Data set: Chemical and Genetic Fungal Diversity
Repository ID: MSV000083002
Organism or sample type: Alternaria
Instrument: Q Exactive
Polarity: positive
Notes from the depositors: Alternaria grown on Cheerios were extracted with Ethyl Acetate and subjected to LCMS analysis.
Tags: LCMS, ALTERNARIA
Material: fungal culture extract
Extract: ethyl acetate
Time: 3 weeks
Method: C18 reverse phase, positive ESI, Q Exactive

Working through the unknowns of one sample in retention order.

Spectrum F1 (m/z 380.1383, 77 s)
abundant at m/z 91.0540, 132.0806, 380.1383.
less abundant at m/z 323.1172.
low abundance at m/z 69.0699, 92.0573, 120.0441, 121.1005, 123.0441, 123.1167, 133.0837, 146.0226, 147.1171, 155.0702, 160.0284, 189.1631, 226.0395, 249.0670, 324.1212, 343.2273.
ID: [M+H]+ of C24H17N3O2, probably Benzomalvin B, CN1C(=O)c2ccccc2-n2c(nc3ccccc3c2=O)C1=Cc1ccccc1. Likely class: Pyrimidodiazepines.
Candidates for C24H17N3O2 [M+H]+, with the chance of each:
  Benzomalvin B, CN1C(=O)c2ccccc2-n2c(nc3ccccc3c2=O)C1=Cc1ccccc1 (0.72)
  not listed (0.28)
Fragment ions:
  m/z 91.0540 C7H7+ benzyl/tropylium
  m/z 132.0806 C9H10N+
  m/z 323.1172 C22H15N2O+ loss of C2H3NO
  m/z 380.1383 C24H18N3O2+ precursor

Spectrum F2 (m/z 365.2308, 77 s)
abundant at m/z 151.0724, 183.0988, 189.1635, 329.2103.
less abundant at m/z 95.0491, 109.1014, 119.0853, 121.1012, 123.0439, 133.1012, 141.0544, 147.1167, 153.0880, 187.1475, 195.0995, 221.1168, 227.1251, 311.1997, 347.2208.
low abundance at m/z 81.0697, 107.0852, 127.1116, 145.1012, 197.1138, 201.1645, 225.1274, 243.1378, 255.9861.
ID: C21H33O5+; most likely C21H32O5 as [M+H]+. No structure assigned.
Fragment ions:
  m/z 81.0697 C6H9+
  m/z 95.0491 C6H7O+
  m/z 109.1014 C8H13+
  m/z 119.0853 C9H11+
  m/z 121.1012 C9H13+
  m/z 123.0439 C7H7O2+
  m/z 133.1012 C10H13+
  m/z 141.0544 C7H9O3+
  m/z 145.1012 C11H13+
  m/z 147.1167 C11H15+
  m/z 187.1475 C14H19+
  m/z 189.1635 C14H21+
  m/z 221.1168 C13H17O3+
  m/z 311.1997 C21H27O2+ loss of 3 H2O
  m/z 329.2103 C21H29O3+ loss of 2 H2O
  m/z 347.2208 C21H31O4+ loss of H2O

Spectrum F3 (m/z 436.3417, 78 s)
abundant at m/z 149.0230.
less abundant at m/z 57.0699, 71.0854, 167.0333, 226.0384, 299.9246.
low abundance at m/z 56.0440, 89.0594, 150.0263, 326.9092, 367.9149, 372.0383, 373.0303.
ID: C26H46NO4+; most likely C26H42O4 as [M+NH4]+. No structure assigned. Likely class: Benzene and substituted derivatives.
Candidates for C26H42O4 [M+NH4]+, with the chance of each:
  Dinonyl phthalate, CCCCCCCCCOC(=O)c1ccccc1C(=O)OCCCCCCCCC (0.11)
  Octyl decyl phthalate, CCCCCCCCCCOC(=O)c1ccccc1C(=O)OCCCCCCCC (0.05)
  1-O-heptyl 2-O-undecyl benzene-1,2-dicarboxylate, CCCCCCCCCCCOC(=O)c1ccccc1C(=O)OCCCCCCC (0.04)
  bis(2-ethylheptyl) benzene-1,2-dicarboxylate, CCCCCC(CC)COC(=O)c1ccccc1C(=O)OCC(CC)CCCCC (0.03)
  not listed (0.77)
Fragment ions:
  m/z 57.0699 C4H9+
  m/z 71.0854 C5H11+
  m/z 149.0230 C8H5O3+
  m/z 167.0333 C8H7O4+

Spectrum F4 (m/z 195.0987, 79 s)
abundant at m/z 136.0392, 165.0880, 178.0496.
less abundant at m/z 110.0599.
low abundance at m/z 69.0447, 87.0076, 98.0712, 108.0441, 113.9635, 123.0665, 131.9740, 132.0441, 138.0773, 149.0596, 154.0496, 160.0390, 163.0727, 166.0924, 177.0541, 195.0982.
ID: Ion formula probably C9H16NaO3+. This scan alone may not settle the call. Much of the strong signal is not assigned to this ion.

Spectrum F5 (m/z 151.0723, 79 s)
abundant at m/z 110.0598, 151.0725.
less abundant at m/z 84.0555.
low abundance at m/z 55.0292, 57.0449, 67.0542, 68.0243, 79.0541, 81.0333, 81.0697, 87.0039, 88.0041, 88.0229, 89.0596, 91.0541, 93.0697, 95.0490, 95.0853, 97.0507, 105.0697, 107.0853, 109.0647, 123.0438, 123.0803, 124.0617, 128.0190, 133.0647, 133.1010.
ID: Ion formula probably C7H12NaO2+. This ion alone may not settle the call.

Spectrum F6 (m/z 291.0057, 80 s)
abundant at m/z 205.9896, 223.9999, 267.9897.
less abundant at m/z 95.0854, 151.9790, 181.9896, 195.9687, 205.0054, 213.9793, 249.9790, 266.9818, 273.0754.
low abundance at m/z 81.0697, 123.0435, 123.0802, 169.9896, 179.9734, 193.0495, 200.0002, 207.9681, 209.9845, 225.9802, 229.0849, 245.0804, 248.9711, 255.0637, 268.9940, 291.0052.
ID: Likely iron adduct ion: FeC11H11N2O4+.

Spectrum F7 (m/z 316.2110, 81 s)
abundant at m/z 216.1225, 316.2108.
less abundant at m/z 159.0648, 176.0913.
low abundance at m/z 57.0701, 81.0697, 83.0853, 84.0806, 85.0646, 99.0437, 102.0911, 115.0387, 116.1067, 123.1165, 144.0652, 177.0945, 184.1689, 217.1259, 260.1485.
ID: [M+H]+ of C16H29NO5; best candidate, uncertain: COC(=O)CCC(=O)OCCN1C(C)(C)CC(O)CC1(C)C.
Candidates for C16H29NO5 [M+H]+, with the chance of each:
  COC(=O)CCC(=O)OCCN1C(C)(C)CC(O)CC1(C)C (0.66)
  C=C(CC(=O)OC)OOCCN1C(C)(C)CC(O)CC1(C)C (0.06)
  COC(=O)CCC(=O)OCCN1C(C)(C)CCC(O)C1(C)C (0.03)
  not listed (0.25)
Fragment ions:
  m/z 85.0646 C5H9O+
  m/z 102.0911 C5H12NO+
  m/z 115.0387 C5H7O3+
  m/z 123.1165 C9H15+
  m/z 159.0648 C7H11O4+
  m/z 176.0913 C7H14NO4+
  m/z 216.1225 C10H18NO4+
  m/z 316.2108 C16H30NO5+ precursor

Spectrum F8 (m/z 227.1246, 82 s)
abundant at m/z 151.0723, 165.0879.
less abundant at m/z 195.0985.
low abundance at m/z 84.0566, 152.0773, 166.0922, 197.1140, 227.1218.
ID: Mass differences fit CH4O to 195.0985. Tentative formulas, best first: C10H20NaO4+, score 0.15. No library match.

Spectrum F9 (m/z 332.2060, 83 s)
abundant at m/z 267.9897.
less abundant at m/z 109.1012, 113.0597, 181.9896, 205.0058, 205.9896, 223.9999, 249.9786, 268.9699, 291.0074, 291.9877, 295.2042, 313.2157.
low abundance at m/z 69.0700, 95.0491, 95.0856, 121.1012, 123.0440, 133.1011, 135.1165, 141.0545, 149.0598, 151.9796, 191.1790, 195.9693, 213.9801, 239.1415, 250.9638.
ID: Ion formula probably C16H30NO6+. This scan alone may not settle the call. Much of the strong signal is not assigned to this ion.

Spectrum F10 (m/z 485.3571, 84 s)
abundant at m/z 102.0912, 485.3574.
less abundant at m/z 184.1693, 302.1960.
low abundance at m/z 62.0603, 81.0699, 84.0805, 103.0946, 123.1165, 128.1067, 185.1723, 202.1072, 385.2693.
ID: [M+H]+ of C26H48N2O6, probably CC1(C)CC(OC(=O)CCC(=O)OC2CC(C)(C)N(CCO)C(C)(C)C2)CC(C)(C)N1CCO. Likely class: Piperidines.
Candidates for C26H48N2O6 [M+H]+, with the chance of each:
  CC1(C)CC(OC(=O)CCC(=O)OC2CC(C)(C)N(CCO)C(C)(C)C2)CC(C)(C)N1CCO (0.72)
  CCON1C(C)(C)CC(OC(=O)CCC(=O)OC2CC(C)(C)N(OCC)C(C)(C)C2)CC1(C)C (0.04)
  not listed (0.24)
Fragment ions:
  m/z 102.0912 C5H12NO+
  m/z 123.1165 C9H15+
  m/z 128.1067 C7H14NO+
  m/z 184.1693 C11H22NO+ (*C1CC(C)(C)N(CCO)C(C)(C)C1)
  m/z 302.1960 C15H28NO5+ (*OC(=O)CCC(=O)OC1CC(C)(C)N(CCO)C(C)(C)C1)
  m/z 485.3574 C26H49N2O6+ precursor

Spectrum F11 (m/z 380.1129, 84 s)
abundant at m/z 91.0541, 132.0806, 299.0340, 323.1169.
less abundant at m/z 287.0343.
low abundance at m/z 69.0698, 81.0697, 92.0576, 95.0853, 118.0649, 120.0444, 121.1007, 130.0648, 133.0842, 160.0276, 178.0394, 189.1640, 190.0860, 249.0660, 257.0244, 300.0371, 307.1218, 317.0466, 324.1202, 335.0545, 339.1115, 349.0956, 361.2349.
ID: Small ions: 132.0806 C9H10N+, 91.0541 C7H7+. Tentative formulas, best first: C16H23NNaO6S+, score 0.14. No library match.

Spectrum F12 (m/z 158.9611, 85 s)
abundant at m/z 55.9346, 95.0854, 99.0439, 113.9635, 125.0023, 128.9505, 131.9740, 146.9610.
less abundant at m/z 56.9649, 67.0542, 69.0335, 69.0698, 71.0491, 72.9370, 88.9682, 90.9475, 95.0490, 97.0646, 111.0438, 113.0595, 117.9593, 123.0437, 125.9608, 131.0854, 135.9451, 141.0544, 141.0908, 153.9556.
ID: Likely iron adduct ion: FeC3H5NO3+.

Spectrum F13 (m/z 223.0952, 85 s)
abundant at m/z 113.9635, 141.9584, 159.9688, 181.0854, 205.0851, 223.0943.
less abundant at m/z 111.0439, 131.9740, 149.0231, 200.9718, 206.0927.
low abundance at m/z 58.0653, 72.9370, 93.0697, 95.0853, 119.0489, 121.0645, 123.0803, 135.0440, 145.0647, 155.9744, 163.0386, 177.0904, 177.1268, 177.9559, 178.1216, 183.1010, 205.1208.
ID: Mass differences fit H2O to 205.0851, C2H2O to 181.0854, CH2O2 to 177.0904. Small ions: 123.0803 C8H11O+, 121.0645 C8H9O+, 111.0439 C6H7O2+, 95.0853 C7H11+, 93.0697 C7H9+, 58.0653 C3H8N+. Formula: undetermined. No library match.

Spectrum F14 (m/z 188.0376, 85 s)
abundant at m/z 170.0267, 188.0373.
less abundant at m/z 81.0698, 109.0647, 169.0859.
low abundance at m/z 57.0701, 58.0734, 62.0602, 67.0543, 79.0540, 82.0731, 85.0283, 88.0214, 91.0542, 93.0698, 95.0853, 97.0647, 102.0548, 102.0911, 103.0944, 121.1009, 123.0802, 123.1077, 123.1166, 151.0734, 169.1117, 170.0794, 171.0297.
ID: Mass differences fit H2O to 170.0267. Small ions: 109.0647 C7H9O+, 81.0698 C6H9+, 67.0543 C5H7+, 57.0701 C4H9+. Tentative formulas, best first: C7H10NO3S+, score 0.32. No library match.

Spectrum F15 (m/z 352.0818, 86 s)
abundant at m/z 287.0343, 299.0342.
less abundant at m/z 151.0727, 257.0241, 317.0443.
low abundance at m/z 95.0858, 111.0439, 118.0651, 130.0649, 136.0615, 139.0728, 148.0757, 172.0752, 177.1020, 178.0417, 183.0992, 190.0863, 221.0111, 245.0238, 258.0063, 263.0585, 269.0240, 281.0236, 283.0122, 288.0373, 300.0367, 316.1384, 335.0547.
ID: [M+NH4]+ of C13H16Cl2N2O4; best candidate, uncertain: CC(=O)Nc1ccc(C(O)C(CO)NC(=O)C(Cl)Cl)cc1. Likely class: Benzene and substituted derivatives.
Candidates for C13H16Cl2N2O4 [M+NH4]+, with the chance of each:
  CC(=O)Nc1ccc(C(O)C(CO)NC(=O)C(Cl)Cl)cc1 (0.66)
  CC(=O)Nc1cccc(C(O)C(CO)NC(=O)C(Cl)Cl)c1 (in silico) (0.03)
  not listed (0.31)
Fragment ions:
  m/z 118.0651 C8H8N+
  m/z 130.0649 C9H8N+
  m/z 178.0417 C10H9ClN+
  m/z 190.0863 C11H12NO2+
  m/z 245.0238 C10H11Cl2N2O+
  m/z 257.0241 C11H11Cl2N2O+ loss of C2H9NO3
  m/z 269.0240 C12H11Cl2N2O+ loss of CH9NO3
  m/z 287.0343 C12H13Cl2N2O2+ loss of CH7NO2
  m/z 299.0342 C13H13Cl2N2O2+ loss of 2 H2O + NH3
  m/z 317.0443 C13H15Cl2N2O3+ loss of H2O + NH3

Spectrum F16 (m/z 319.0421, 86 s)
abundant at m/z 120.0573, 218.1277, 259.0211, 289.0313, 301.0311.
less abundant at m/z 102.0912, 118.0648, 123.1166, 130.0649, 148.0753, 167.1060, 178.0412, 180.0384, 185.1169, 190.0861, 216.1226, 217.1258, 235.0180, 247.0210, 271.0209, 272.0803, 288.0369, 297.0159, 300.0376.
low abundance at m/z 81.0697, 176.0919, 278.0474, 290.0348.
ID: Likely metal adduct ion.

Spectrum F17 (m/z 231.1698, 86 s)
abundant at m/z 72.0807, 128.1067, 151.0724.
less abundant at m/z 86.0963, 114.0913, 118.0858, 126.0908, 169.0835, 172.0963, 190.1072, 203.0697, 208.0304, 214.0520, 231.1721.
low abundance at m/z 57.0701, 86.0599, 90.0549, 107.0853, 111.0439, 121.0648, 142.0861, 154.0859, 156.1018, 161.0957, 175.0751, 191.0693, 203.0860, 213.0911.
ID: C11H23N2O3+; most likely C11H22N2O3 as [M+H]+. No structure assigned. Likely class: Carboxylic acids and derivatives. This scan alone may not settle the call.
Fragment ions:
  m/z 57.0701 C4H9+
  m/z 72.0807 C4H10N+
  m/z 86.0599 C4H8NO+
  m/z 86.0963 C5H12N+
  m/z 90.0549 C3H8NO2+
  m/z 111.0439 C6H7O2+
  m/z 114.0913 C6H12NO+
  m/z 118.0858 C5H12NO2+
  m/z 121.0648 C8H9O+
  m/z 126.0908 C7H12NO+
  m/z 128.1067 C7H14NO+
  m/z 142.0861 C7H12NO2+ loss of C4H11NO
  m/z 154.0859 C8H12NO2+ loss of C3H11NO
  m/z 156.1018 C8H14NO2+ loss of C3H9NO
  m/z 172.0963 C8H14NO3+ loss of C3H9N
  m/z 231.1721 C11H23N2O3+ precursor

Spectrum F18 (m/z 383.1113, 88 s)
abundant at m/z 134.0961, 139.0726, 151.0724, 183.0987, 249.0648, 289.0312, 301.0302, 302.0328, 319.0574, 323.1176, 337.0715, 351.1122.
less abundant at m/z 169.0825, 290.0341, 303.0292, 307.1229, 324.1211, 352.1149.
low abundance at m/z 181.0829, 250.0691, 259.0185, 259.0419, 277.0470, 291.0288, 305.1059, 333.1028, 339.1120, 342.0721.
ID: Ion formula probably C21H19O7+. The call may need more than this one scan. Much of the strong signal is not assigned to this ion.

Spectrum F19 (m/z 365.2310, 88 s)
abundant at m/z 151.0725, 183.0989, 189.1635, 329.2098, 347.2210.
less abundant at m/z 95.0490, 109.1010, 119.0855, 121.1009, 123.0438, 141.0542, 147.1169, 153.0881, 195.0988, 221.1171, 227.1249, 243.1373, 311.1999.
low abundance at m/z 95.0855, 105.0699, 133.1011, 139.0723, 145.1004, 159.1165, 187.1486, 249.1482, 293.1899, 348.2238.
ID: C21H33O5+; most likely C21H32O5 as [M+H]+. No structure assigned.
Fragment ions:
  m/z 95.0490 C6H7O+
  m/z 95.0855 C7H11+
  m/z 105.0699 C8H9+
  m/z 109.1010 C8H13+
  m/z 119.0855 C9H11+
  m/z 121.1009 C9H13+
  m/z 123.0438 C7H7O2+
  m/z 133.1011 C10H13+
  m/z 141.0542 C7H9O3+
  m/z 145.1004 C11H13+
  m/z 147.1169 C11H15+
  m/z 159.1165 C12H15+
  m/z 187.1486 C14H19+
  m/z 189.1635 C14H21+
  m/z 221.1171 C13H17O3+
  m/z 249.1482 C15H21O3+
  m/z 293.1899 C21H25O+ loss of H8O4
  m/z 311.1999 C21H27O2+ loss of 3 H2O
  m/z 329.2098 C21H29O3+ loss of 2 H2O
  m/z 347.2210 C21H31O4+ loss of H2O
